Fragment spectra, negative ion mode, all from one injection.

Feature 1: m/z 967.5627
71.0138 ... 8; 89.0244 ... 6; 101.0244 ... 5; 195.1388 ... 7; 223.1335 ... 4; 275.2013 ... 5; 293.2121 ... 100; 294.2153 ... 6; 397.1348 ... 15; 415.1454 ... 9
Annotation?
Fragments with one fitting formula: 89.0244 C3H5O3-, 71.0138 C3H3O2-. No confident formula. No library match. Energy setting: 27.5.

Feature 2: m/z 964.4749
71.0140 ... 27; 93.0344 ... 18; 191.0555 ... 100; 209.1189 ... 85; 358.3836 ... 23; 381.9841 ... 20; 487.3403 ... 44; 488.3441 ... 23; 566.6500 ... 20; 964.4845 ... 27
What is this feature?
Fragments with one fitting formula: 93.0344 C6H5O-, 71.0140 C3H3O2-. Commonly read as 93.0344 (phenolate), though other structures fit. No confident formula. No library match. Energy setting: 27.5.

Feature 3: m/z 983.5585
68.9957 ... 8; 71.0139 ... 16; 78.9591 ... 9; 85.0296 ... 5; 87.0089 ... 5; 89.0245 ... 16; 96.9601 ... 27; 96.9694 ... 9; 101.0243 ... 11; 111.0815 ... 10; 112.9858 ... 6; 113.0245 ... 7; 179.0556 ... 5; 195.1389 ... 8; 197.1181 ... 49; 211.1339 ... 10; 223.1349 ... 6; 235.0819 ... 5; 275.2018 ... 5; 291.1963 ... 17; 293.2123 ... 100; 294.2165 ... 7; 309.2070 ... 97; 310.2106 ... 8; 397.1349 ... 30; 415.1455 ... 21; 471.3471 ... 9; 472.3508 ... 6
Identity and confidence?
Fragments with one fitting formula: 113.0245 C5H5O3-, 111.0815 C7H11O-, 101.0243 C4H5O3-, 89.0245 C3H5O3-, 71.0139 C3H3O2-. Commonly read as 89.0245 (lactate), though other structures fit. No confident formula. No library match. Energy setting: 27.5.

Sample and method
Species named by the depositors: Nyssa sinensis
MS platform: Q Exactive
Dataset: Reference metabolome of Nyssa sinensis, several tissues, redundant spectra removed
